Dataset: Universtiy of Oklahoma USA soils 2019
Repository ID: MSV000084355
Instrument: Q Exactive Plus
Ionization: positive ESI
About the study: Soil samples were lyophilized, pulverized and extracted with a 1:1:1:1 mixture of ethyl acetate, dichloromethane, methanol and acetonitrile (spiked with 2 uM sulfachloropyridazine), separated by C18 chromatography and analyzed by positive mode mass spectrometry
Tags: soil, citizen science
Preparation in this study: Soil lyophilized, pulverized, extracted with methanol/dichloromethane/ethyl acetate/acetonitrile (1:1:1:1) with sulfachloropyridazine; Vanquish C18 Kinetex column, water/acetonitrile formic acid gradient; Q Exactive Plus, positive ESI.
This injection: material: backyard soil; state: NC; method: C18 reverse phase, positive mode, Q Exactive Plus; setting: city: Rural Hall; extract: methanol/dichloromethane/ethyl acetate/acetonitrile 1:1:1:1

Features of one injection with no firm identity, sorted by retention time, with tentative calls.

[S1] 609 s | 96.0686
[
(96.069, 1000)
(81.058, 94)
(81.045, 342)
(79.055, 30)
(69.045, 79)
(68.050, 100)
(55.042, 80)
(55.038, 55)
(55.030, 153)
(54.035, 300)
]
By mass alone: 81.045 C4H5N2+, 69.045 C3H5N2+, 68.050 C4H6N+, 55.030 C2H3N2+, 54.035 C3H4N+.

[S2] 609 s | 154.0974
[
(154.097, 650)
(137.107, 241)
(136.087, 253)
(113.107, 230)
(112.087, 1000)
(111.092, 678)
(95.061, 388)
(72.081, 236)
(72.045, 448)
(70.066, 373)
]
Ion C7H12N3O+, likely [M+H]+ of C7H11N3O; structure open. Estimated probability 0.88.
Candidates for C7H11N3O [M+H]+, with the chance of each: N-Acetylhistamine, CC(=O)NCCc1c[nH]cn1 (0.37); something else (0.63)
Assigned peaks: m/z 70.066 C4H8N+; m/z 72.045 C3H6NO+; m/z 72.081 C4H10N+; m/z 95.061 C5H7N2+; m/z 111.092 C6H11N2+; m/z 112.087 C5H10N3+; m/z 136.087 C7H10N3+; m/z 154.097 C7H12N3O+ precursor

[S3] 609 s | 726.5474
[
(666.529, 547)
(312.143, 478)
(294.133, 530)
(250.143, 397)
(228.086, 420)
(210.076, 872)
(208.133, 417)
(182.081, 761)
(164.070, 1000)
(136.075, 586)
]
Losses from the precursor: C2H4O2 to 666.529. Tentative formulas, best first: C41H77NO7P+ 0.13.

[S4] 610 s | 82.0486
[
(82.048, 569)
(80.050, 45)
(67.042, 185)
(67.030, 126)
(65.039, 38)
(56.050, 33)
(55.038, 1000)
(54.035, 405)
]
Losses from the precursor: HCN to 55.038.

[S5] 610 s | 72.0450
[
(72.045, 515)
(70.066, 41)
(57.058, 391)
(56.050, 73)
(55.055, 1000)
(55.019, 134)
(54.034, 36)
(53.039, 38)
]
Composition C3H6NO+; not identified further. Possibly formed in the source.

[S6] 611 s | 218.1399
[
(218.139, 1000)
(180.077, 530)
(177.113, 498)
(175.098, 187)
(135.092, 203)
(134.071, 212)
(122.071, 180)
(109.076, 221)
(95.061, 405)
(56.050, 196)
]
Composition C11H16N5+; not identified further. This scan alone may not settle the call. Estimated probability 0.92.
Assigned peaks: m/z 56.050 C3H6N+; m/z 95.061 C5H7N2+; m/z 109.076 C6H9N2+; m/z 122.071 C6H8N3+; m/z 134.071 C7H8N3+; m/z 135.092 C8H11N2+; m/z 175.098 C9H11N4+; m/z 218.139 C11H16N5+ precursor

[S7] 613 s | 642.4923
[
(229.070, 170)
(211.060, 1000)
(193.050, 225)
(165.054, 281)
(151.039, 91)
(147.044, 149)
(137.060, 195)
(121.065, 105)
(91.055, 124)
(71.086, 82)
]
Tentatively 4,6-bis(tridecoxycarbonyl)cyclohexane-1,3-dicarboxylic acid, CCCCCCCCCCCCCOC(=O)C1CC(C(=O)OCCCCCCCCCCCCC)C(C(=O)O)CC1C(=O)O or a related isomer (C36H64O8, [M+NH4]+). Likely class: Carboxylic acids and derivatives. Estimated probability 0.51.
Assigned peaks: m/z 71.086 C5H11+; m/z 91.055 C7H7+; m/z 121.065 C8H9O+; m/z 137.060 C8H9O2+; m/z 147.044 C9H7O2+; m/z 151.039 C8H7O3+; m/z 165.054 C9H9O3+; m/z 193.050 C10H9O4+; m/z 211.060 C10H11O5+; m/z 229.070 C10H13O6+

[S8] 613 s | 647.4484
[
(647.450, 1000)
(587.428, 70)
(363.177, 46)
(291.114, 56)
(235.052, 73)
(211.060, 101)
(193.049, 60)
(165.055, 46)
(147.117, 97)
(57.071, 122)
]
Ion C36H64NaO8+, likely [M+Na]+ of C36H64O8; structure open. Likely class: Carboxylic acids and derivatives. Another ion of the same compound would help confirm this. Estimated probability 0.82.
Assigned peaks: m/z 57.071 C4H9+; m/z 147.117 C11H15+; m/z 165.055 C9H9O3+; m/z 193.049 C10H9O4+; m/z 211.060 C10H11O5+; m/z 363.177 C18H28NaO6+; m/z 587.428 C34H60NaO6+; m/z 647.450 C36H64NaO8+ precursor
